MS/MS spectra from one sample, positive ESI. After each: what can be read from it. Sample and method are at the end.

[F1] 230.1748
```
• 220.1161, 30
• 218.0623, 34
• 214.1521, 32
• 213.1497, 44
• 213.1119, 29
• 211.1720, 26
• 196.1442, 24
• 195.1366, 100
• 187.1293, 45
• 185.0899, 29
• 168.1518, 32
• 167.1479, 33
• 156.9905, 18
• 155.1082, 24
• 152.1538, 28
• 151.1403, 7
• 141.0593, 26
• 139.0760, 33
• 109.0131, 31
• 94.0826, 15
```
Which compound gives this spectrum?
Best ion formula, uncertain: C12H24NO3+. Some main peaks are unassigned, so the spectrum may be mixed. It comes off at 5.1 min.

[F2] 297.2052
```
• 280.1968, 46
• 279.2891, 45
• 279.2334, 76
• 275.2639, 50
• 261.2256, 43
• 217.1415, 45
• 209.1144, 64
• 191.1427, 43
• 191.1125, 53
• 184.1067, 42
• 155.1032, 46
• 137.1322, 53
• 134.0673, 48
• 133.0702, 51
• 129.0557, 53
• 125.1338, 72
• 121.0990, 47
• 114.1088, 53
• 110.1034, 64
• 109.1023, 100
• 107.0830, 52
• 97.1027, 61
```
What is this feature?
Best ion formula, uncertain: C15H30NaO4+. This ion alone may not settle the call. It comes off at 5.1 min.

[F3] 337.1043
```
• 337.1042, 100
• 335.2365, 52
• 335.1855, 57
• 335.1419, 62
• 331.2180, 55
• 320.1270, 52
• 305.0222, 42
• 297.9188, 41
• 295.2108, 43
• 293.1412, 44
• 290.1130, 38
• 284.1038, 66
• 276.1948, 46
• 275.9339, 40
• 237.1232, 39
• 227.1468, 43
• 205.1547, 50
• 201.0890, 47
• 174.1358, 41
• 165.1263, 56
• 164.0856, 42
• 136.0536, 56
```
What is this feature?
Best ion formula, uncertain: C18H18NaO5+. This ion alone may not settle the call. Some main peaks are unassigned, so the spectrum may be mixed. It comes off at 5.2 min.

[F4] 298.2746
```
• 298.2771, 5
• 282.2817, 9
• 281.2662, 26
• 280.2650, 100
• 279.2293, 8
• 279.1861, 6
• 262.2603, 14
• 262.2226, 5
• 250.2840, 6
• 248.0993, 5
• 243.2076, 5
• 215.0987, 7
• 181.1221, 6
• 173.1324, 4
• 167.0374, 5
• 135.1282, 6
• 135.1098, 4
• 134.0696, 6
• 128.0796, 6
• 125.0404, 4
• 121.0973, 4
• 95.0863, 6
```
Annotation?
Ion formula C18H36NO2+; adduct and structure open. It comes off at 5.3 min.

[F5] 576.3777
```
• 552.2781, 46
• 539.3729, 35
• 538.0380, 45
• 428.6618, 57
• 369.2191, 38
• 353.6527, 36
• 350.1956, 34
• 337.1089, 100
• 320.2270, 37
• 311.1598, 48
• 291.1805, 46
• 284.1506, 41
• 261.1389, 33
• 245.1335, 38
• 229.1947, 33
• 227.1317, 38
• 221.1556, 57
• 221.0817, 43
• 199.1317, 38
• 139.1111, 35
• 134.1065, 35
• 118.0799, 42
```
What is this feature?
Best ion formula, uncertain: C26H58NO10S+. The call may need more than this one scan. It comes off at 5.7 min.

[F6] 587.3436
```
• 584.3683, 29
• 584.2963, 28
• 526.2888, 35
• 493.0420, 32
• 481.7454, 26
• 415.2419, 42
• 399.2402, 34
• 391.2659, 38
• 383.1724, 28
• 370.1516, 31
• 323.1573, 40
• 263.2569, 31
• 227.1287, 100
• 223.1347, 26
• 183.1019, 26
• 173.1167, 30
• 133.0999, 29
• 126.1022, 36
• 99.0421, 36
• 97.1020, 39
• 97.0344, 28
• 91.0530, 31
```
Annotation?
Best ion formula, uncertain: C30H51O11+. The call may need more than this one scan. Some main peaks are unassigned, so the spectrum may be mixed. It comes off at 5.8 min.

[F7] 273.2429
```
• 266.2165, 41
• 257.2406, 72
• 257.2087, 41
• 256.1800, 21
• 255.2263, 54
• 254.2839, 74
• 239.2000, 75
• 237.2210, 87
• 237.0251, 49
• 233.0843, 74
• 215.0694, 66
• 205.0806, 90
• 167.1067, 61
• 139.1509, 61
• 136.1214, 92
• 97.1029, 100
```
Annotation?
Ion C16H33O3+, likely [M+H]+ of C16H32O3; structure open. Some main peaks are unassigned, so the spectrum may be mixed. It comes off at 5.9 min.

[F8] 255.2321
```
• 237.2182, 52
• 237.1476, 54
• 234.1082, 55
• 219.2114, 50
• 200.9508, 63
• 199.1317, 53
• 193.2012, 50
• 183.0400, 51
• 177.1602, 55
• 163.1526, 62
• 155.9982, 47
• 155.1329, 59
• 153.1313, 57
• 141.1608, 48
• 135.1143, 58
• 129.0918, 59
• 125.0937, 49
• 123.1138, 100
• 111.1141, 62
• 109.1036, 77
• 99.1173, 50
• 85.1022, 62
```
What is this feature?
Ion formula C16H31O2+; adduct and structure open. Some main peaks are unassigned, so the spectrum may be mixed. It comes off at 5.9 min.

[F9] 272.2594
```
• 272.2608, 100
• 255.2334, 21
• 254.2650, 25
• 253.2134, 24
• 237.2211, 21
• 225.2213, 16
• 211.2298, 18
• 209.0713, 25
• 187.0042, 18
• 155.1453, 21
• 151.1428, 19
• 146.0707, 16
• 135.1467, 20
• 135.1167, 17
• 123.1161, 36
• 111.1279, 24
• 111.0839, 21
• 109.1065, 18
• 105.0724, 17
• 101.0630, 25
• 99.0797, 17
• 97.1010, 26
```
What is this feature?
Mass differences fit NH3 to 255.2334, H2O + NH3 to 237.2211. Fragments with one fitting formula: 97.1010 C7H13+. Formula: undetermined. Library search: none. It comes off at 6.3 min.

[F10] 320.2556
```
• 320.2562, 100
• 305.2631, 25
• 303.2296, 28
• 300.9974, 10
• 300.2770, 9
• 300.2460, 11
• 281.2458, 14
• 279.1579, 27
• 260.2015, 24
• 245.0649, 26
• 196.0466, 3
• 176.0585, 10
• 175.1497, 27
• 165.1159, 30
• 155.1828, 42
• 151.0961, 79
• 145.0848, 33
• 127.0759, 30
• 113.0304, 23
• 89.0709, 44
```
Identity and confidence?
Best ion formula, uncertain: C18H35NNaO2+. This ion alone may not settle the call. It comes off at 6.5 min.

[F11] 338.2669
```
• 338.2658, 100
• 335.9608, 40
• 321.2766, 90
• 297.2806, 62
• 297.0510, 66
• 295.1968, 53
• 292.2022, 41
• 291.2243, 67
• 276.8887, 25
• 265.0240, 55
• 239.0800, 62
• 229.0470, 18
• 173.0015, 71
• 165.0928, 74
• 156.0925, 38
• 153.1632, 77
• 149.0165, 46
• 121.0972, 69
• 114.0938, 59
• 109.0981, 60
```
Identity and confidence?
Ion formula C18H37NNaO3+; adduct and structure open. This ion alone may not settle the call. Some main peaks are unassigned, so the spectrum may be mixed. It comes off at 6.6 min.

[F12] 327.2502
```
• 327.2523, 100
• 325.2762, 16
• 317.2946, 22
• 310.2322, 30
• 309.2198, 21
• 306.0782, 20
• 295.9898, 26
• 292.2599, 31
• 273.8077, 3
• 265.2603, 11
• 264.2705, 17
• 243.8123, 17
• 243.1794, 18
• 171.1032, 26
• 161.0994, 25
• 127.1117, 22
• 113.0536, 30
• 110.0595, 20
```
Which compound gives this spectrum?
Best ion formula, uncertain: C17H36NaO4+. This ion alone may not settle the call. Some main peaks are unassigned, so the spectrum may be mixed. It comes off at 6.6 min.

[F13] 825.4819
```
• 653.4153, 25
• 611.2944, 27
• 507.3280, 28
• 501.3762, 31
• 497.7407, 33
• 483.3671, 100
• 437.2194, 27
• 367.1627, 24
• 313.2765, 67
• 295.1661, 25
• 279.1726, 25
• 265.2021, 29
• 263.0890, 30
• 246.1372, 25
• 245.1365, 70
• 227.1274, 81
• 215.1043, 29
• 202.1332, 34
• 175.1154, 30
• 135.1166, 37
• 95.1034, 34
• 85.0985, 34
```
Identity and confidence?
Mass differences fit C12H20O10 to 501.3762. Fragments with one fitting formula: 135.1166 C10H15+. Formula: undetermined. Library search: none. It comes off at 6.6 min.

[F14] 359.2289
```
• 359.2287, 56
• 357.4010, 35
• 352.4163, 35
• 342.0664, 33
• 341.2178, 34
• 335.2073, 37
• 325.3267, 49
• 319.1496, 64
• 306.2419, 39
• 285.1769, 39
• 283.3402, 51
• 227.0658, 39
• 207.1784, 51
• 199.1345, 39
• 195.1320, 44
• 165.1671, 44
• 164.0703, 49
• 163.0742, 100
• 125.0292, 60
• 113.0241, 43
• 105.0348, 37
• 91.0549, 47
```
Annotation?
Mass differences fit H2O to 341.2178. Fragments with one fitting formula: 91.0549 C7H7+. Often a marker: 91.0549 (benzyl or tropylium); isomers are possible. Formula: undetermined. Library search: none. It comes off at 6.7 min.

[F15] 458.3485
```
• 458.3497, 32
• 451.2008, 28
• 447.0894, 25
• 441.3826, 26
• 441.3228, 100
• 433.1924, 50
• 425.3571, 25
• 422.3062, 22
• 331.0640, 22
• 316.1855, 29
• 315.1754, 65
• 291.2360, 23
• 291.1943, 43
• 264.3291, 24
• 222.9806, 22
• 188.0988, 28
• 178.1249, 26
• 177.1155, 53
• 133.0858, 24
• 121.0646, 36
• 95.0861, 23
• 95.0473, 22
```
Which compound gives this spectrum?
Best ion formula, uncertain: C25H48NO6+. A better scan would help confirm this. Some main peaks are unassigned, so the spectrum may be mixed. It comes off at 6.7 min.

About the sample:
Sample origin: Homo sapiens
Acquired on: maXis
Study design: Skin swabs from a single volunteer were collected at psoriasis lesions and at nearby healthy skin to compare skin metabolites. The design is a pilot observational comparison of lesional versus healthy skin, with blanks and empty swabs.
This injection: method: C18 reverse phase, ESI positive, maXis; clinical group: psoriasis; material: skin swab; extract: ethanol-water (1:1)
Study: Metabolites of psoriasis vs healthy skin Pilot study
